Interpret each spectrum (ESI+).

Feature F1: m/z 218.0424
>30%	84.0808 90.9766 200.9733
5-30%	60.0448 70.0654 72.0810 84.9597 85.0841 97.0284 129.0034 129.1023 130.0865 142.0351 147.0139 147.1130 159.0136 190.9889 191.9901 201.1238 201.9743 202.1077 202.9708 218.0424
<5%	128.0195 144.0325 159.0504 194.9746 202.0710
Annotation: Small ions: 97.0284 C5H5O2+, 60.0448 C2H6NO+. RT = 0.2 min

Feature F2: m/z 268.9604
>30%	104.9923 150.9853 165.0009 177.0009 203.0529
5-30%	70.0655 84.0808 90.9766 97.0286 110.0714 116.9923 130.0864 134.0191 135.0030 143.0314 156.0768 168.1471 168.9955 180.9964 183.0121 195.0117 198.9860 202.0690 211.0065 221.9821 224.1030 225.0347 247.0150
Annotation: Unassigned. RT = 0.2 min

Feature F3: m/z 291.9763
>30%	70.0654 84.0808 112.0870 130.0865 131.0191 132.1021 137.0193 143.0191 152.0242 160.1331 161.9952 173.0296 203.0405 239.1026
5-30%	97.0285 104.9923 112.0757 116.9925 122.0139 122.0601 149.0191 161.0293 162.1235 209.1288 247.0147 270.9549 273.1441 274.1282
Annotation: Small ions: 97.0285 C5H5O2+, 84.0808 C5H10N+, 70.0654 C4H8N+. Commonly read as 84.0808 (lysine or pipecolate immonium), 70.0654 (proline immonium), though other structures fit. RT = 0.2 min
